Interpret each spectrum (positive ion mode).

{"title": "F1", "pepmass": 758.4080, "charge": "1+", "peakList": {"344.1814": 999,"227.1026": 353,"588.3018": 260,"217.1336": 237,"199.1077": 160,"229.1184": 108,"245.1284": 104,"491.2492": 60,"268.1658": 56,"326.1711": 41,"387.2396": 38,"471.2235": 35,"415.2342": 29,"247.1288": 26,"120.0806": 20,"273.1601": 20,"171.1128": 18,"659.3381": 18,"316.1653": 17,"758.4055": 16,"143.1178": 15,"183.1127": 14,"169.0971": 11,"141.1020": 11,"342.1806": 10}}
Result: Likely formula C37H55N7O10 ([M+H]+, ion C37H56N7O10+). Likely class: Carboxylic acids and derivatives. Retention time: 4.7 min.
Possible structures for C37H55N7O10 [M+H]+ (probability): 0.22 CC(NC(=O)C(N)C(C)C)C(=O)N1CCCC1C(=O)NC(Cc1ccccc1)C(=O)N1CCCC1C(=O)NC(CCC(=O)O)C(=O)NC(C(=O)O)C(C)C (in silico); 0.78 none of these

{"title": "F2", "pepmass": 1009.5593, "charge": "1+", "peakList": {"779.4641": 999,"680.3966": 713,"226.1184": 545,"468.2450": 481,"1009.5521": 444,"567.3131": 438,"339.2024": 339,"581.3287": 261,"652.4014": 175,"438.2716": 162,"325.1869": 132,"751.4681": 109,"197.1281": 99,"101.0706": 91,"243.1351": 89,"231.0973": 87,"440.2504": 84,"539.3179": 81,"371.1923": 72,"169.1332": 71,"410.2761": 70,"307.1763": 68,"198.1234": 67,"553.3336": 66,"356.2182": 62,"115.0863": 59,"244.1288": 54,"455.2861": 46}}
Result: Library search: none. Formula: undetermined. Fragments with one fitting formula: 115.0863 C5H11N2O+, 101.0706 C4H9N2O+. Retention time: 4.7 min.

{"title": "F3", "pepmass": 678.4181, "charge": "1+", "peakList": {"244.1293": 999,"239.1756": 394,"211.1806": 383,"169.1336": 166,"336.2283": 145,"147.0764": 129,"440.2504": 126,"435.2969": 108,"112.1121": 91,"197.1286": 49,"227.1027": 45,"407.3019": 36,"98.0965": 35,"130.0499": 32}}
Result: Tentative composition C33H56N7O8+. Retention time: 4.7 min.

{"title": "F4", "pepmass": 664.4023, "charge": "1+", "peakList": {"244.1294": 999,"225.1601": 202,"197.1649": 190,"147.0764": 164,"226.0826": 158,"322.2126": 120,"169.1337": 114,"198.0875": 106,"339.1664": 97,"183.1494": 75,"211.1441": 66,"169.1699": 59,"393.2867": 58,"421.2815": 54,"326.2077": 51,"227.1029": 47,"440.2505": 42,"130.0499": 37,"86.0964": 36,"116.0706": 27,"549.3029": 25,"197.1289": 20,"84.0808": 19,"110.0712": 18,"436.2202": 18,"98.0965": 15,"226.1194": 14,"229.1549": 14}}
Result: Likely formula C32H53N7O8 ([M+H]+, ion C32H54N7O8+). Retention time: 4.6 min.

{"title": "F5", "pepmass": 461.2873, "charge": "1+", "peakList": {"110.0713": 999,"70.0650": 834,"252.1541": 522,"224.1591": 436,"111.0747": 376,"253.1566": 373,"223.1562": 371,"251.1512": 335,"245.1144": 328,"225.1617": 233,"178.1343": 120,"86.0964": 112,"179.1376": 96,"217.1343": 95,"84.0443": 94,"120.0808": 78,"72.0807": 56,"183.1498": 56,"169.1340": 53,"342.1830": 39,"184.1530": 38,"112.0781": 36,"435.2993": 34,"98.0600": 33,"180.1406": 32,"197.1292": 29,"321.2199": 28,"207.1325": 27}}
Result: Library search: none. Formula: undetermined. Fragments with one fitting formula: 120.0808 C8H10N+, 110.0713 C5H8N3+, 86.0964 C5H12N+, 84.0443 C4H6NO+, 70.0650 C4H8N+. Retention time: 4.7 min.

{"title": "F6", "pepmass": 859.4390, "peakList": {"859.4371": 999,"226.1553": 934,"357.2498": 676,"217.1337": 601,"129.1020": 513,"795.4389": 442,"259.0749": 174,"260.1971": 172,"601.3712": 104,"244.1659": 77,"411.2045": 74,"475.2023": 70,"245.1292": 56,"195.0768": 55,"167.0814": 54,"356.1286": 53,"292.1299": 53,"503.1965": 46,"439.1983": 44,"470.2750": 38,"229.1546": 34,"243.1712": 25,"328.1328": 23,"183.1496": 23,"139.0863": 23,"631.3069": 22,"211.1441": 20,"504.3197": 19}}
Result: Tentative composition C44H59N8O10+. This ion alone may not settle the call. Retention time: 4.7 min.

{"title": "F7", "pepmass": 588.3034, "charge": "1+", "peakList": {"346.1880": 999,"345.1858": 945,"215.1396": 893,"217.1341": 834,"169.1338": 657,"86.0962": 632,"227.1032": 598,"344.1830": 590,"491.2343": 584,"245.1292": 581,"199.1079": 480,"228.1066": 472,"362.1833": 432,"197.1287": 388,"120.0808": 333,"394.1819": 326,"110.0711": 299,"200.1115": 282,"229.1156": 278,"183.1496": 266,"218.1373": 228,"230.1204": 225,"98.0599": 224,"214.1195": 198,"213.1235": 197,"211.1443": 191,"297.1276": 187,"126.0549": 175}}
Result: Tentative composition C29H42N5O8+. Retention time: 4.7 min.

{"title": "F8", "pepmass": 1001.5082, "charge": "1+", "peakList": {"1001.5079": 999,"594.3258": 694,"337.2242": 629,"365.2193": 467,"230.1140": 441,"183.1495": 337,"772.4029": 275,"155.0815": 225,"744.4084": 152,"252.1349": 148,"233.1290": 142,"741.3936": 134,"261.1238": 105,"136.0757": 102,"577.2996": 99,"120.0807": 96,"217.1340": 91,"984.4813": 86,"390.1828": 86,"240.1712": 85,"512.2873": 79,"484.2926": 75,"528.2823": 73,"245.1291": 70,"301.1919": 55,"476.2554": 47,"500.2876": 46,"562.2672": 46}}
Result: Tentatively CCC(C)C(NC(=O)C1CCCN1C(=O)CNC(=O)C1CCCN1C(=O)C(Cc1ccccc1)NC(=O)C1CCCN1C(=O)C(N)Cc1ccc(O)cc1)C(=O)N1CCCC1C(=O)NC(CC(N)=O)C(=O)O or a related isomer (C50H68N10O12, [M+H]+). Likely class: Carboxylic acids and derivatives. Retention time: 4.7 min.
Possible structures for C50H68N10O12 [M+H]+ (probability): 0.38 CCC(C)C(NC(=O)C1CCCN1C(=O)CNC(=O)C1CCCN1C(=O)C(Cc1ccccc1)NC(=O)C1CCCN1C(=O)C(N)Cc1ccc(O)cc1)C(=O)N1CCCC1C(=O)NC(CC(N)=O)C(=O)O; 0.62 none of these

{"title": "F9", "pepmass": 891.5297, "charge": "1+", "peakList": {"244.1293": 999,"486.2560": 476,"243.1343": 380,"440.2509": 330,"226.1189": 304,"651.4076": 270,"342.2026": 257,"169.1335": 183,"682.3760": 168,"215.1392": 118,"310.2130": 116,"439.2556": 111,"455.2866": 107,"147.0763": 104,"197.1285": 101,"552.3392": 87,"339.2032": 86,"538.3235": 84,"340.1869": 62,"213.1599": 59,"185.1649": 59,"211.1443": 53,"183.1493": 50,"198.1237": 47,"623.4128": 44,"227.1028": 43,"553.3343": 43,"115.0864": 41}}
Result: Tentatively CCC(C)C(NC(=O)C(CC(N)=O)NC(=O)C(CCC(N)=O)NC(=O)C1CCCN1C(=O)C(N)CC(C)C)C(=O)N1CCCC1C(=O)N1CCCC1C(=O)NC(CC(C)C)C(=O)O or a related isomer (C42H70N10O11, [M+H]+). A better scan would help confirm this. Retention time: 4.7 min.
Possible structures for C42H70N10O11 [M+H]+ (probability): 0.10 CCC(C)C(NC(=O)C(CC(N)=O)NC(=O)C(CCC(N)=O)NC(=O)C1CCCN1C(=O)C(N)CC(C)C)C(=O)N1CCCC1C(=O)N1CCCC1C(=O)NC(CC(C)C)C(=O)O; 0.90 none of these

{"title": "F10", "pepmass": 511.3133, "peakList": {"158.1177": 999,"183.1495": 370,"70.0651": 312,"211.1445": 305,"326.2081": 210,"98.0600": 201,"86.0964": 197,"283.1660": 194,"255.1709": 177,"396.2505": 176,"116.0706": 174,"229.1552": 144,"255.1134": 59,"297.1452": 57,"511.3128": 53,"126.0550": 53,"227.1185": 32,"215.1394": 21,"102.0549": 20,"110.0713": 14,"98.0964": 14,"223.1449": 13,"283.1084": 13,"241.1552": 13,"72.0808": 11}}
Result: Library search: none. Candidate ion formulas, none certain: C25H43N4O7+, score 0.15. Fragments with one fitting formula: 158.1177 C8H16NO2+, 116.0706 C5H10NO2+, 98.0600 C5H8NO+, 86.0964 C5H12N+, 70.0651 C4H8N+. Retention time: 4.7 min.

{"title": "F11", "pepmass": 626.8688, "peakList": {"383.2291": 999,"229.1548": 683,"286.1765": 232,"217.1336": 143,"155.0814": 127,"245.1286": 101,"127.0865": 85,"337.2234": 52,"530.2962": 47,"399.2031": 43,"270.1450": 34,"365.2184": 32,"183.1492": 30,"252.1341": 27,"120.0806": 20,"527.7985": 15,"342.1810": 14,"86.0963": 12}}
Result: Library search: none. Formula: undetermined. Fragments with one fitting formula: 155.0814 C7H11N2O2+, 127.0865 C6H11N2O+. Retention time: 4.6 min.

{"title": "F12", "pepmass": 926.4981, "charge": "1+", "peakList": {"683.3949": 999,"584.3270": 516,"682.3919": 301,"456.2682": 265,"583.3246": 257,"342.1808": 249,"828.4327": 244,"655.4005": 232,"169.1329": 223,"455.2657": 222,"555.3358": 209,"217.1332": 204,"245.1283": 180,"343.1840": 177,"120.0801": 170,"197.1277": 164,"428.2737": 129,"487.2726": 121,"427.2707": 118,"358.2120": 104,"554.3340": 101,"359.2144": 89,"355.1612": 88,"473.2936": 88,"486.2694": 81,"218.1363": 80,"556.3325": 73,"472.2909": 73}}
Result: Tentatively CCC(C)C(NC(=O)C(Cc1ccccc1)NC(=O)C1CCCN1C(=O)C1CCCN1C(=O)C(N)C(C)C)C(=O)NC(CCC(N)=O)C(=O)N1CCCC1C(=O)NC(CCC(=O)O)C(=O)O or a related isomer (C45H67N9O12, [M+H]+). Retention time: 4.6 min.

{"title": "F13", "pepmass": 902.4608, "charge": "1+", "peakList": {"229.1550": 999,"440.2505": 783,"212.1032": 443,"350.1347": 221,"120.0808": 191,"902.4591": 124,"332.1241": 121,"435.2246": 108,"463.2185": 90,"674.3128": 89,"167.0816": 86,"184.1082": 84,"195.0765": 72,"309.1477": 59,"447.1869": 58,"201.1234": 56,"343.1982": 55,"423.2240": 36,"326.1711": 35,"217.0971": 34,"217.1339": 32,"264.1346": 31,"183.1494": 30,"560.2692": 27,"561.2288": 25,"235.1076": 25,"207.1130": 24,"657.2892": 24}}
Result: Tentatively CCC(C)C(NC(=O)C1CCCN1C(=O)C(CC(N)=O)NC(=O)C1CCCN1C(=O)C(NC(=O)C(CC(=O)O)NC(=O)C(CO)NC(=O)C(N)Cc1ccccc1)C(C)CC)C(=O)O or a related isomer (C42H63N9O13, [M+H]+). Likely class: Peptidomimetics. Retention time: 4.6 min.
Possible structures for C42H63N9O13 [M+H]+ (probability): 0.28 CCC(C)C(NC(=O)C1CCCN1C(=O)C(CC(N)=O)NC(=O)C1CCCN1C(=O)C(NC(=O)C(CC(=O)O)NC(=O)C(CO)NC(=O)C(N)Cc1ccccc1)C(C)CC)C(=O)O; 0.72 none of these

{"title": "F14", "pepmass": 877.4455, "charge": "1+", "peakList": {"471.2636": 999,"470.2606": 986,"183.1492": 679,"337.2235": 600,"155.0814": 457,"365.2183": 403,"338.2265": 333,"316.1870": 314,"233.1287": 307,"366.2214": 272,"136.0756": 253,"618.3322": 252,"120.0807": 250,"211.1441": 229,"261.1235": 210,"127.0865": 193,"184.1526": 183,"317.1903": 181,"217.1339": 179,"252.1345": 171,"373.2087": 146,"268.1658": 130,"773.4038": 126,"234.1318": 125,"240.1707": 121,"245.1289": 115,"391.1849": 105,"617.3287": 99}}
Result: Likely formula C44H60N8O11 ([M+H]+, ion C44H61N8O11+). Retention time: 4.7 min.

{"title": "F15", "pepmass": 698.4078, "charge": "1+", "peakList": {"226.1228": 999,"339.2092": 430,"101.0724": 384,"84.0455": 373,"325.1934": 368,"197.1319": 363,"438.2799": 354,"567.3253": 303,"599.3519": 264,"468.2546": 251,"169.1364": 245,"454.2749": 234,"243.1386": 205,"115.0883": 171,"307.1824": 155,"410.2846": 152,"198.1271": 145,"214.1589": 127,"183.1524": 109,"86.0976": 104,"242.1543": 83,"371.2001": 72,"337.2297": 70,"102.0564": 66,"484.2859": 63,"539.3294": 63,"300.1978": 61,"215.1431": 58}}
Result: Likely formula C32H55N7O10 ([M+H]+, ion C32H56N7O10+). A better scan would help confirm this. Retention time: 4.6 min.

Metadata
Species: Escherichia coli
MS platform: Orbitrap ID-X
Study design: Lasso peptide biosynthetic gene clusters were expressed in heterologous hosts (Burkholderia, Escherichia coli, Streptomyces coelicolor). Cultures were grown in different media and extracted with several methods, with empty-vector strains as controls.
This injection: method: Orbitrap ID-X LC-MS/MS; medium: LB; extract: XAD resin
Study: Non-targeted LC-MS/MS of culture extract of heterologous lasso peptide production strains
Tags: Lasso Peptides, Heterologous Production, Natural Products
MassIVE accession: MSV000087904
